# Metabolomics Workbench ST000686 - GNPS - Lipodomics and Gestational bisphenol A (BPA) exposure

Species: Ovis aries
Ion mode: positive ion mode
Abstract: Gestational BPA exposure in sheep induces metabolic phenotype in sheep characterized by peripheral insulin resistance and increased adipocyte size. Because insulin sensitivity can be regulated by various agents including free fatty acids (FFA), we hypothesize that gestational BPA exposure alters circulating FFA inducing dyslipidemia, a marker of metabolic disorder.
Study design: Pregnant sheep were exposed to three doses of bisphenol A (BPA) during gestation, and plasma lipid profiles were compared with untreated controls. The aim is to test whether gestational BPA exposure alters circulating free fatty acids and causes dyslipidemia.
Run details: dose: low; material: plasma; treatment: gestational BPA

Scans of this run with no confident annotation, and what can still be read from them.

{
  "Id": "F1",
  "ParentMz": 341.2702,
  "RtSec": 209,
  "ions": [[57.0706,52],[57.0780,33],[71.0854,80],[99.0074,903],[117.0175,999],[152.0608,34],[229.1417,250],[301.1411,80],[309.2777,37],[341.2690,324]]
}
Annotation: [M+H]+ of C20H36O4, probably Bis(2-ethylhexyl), CCCCC(CC)COC(=O)C=CC(=O)OCC(CC)CCCC.
Structure candidates for C20H36O4 [M+H]+, most likely first: Bis(2-ethylhexyl), CCCCC(CC)COC(=O)C=CC(=O)OCC(CC)CCCC 0.79; something else 0.21
Peak assignments: 341.2690: C20H37O4+ precursor; 229.1417: C12H21O4+; 117.0175: C4H5O4+; 99.0074: C4H3O3+; 71.0854: C5H11+; 57.0706: C4H9+

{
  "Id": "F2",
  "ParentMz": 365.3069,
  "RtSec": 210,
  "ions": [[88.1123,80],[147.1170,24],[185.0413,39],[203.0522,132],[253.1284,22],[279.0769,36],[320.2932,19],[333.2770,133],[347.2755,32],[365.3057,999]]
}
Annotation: Precursor loses CH4O to 333.2770. By mass alone: 147.1170 C11H15+, 88.1123 C5H14N+. No confident formula. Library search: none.

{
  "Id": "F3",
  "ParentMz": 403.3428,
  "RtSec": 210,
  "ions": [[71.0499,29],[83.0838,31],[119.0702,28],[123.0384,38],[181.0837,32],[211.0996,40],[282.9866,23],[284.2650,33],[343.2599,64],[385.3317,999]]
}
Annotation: Likely formula C23H46O5 ([M+H]+, ion C23H47O5+). Class: Fatty Acyls. This scan alone may not settle the call.
Structure candidates for C23H46O5 [M+H]+, most likely first: [3-hydroxy-2,2-bis(hydroxymethyl)propyl] octadecanoate, CCCCCCCCCCCCCCCCCC(=O)OCC(CO)(CO)CO 0.13; CC(CCC(C(=O)OCC(CO)(CO)CO)C(C)CC(C)(C)C)CC(C)(C)C 0.03; something else 0.84
Peak assignments: 385.3317: C23H45O4+ (loss of H2O)

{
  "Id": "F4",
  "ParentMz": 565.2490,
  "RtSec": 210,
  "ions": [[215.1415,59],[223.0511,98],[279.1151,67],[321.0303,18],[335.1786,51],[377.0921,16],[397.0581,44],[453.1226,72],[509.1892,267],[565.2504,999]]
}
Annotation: Ion formula probably C29H43O7P2+.
Peak assignments: 565.2504: C29H43O7P2+ precursor; 453.1226: C21H27O7P2+; 397.0581: C17H19O7P2+; 377.0921: C15H23O7P2+; 321.0303: C11H15O7P2+; 215.1415: C15H19O+

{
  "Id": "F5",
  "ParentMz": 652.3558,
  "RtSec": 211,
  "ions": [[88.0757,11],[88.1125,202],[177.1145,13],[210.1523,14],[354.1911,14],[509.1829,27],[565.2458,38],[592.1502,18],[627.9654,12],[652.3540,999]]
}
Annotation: By mass alone: 88.1125 C5H14N+, 88.0757 C4H10NO+. Candidate ion formulas, none certain: C34H56NO7P2+ (score 0.10, explains 76%). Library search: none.

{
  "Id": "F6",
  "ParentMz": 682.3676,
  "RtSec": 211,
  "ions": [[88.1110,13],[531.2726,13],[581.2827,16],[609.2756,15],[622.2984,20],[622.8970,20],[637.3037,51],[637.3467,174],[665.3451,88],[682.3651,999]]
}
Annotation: Precursor loses CH3NO to 637.3467, C2H7N to 637.3037. By mass alone: 88.1110 C5H14N+. No confident formula. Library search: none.

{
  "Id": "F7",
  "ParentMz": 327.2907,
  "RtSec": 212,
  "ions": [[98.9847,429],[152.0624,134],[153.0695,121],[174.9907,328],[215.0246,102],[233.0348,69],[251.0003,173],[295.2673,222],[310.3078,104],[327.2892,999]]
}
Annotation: No confident formula. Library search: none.

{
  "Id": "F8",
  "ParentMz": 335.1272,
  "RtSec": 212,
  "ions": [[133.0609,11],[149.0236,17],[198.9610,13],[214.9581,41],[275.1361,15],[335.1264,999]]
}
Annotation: Ion formula probably C19H20NaO4+. This scan alone may not settle the call.

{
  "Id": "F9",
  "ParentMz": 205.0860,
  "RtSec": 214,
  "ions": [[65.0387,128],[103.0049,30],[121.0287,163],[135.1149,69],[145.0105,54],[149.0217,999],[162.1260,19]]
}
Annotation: Ion formula C12H13O3+; adduct and structure open. This scan alone may not settle the call. Much of the strong signal is not assigned to this ion.

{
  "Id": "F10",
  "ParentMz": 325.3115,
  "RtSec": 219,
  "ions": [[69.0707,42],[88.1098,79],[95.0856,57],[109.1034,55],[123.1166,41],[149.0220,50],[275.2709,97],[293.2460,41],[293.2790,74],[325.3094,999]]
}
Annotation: Ion formula C21H41O2+; adduct and structure open.

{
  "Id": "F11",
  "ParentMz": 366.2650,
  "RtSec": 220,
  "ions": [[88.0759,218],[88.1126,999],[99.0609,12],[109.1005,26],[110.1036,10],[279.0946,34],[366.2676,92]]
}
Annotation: Ion formula probably C21H36NO4+. This scan alone may not settle the call.
Peak assignments: 366.2676: C21H36NO4+ precursor; 88.1126: C5H14N+; 88.0759: C4H10NO+

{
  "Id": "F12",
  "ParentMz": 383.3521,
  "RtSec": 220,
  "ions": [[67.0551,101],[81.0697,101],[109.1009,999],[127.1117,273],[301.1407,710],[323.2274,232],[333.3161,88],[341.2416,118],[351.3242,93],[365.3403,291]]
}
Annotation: Ion formula probably C24H47O3+.
Structure candidates for C24H46O3 [M+H]+, most likely first: CCC=CCC(O)CCOC(=O)CCCCCCCCCCCCCCC (in silico) 0.04; 4-(oxolan-2-yl)butan-2-yl hexadecanoate, CCCCCCCCCCCCCCCC(=O)OC(C)CCC1CCCO1 0.04; CCCCCCCCCCCCCCCC(=O)OC1CCC(C)OC1(C)C (in silico) 0.03; something else 0.89
Peak assignments: 365.3403: C24H45O2+ (loss of H2O); 351.3242: C23H43O2+ (loss of CH4O); 333.3161: C23H41O+ (loss of CH6O2); 127.1117: C8H15O+; 109.1009: C8H13+; 81.0697: C6H9+; 67.0551: C5H7+

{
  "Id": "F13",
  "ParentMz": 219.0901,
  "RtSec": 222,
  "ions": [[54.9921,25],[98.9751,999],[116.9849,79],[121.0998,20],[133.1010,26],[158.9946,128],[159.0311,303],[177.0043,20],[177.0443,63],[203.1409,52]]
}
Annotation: Likely metal adduct ion.

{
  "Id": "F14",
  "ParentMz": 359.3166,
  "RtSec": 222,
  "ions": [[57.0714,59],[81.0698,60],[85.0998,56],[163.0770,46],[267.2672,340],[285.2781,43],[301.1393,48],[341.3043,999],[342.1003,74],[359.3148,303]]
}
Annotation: Likely the lipid MG 18:0 (C21H42O4, [M+H]+).
Peak assignments: 359.3148: C21H43O4+ precursor; 341.3043: C21H41O3+ (loss of H2O); 285.2781: C18H37O2+ (loss of C3H6O2); 267.2672: C18H35O+ (loss of C3H8O3); 85.0998: C6H13+; 81.0698: C6H9+

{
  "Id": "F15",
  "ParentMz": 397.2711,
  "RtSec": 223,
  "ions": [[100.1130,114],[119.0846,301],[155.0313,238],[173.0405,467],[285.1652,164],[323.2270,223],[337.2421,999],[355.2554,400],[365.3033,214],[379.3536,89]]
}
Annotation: By mass alone: 100.1130 C6H14N+. No confident formula. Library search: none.
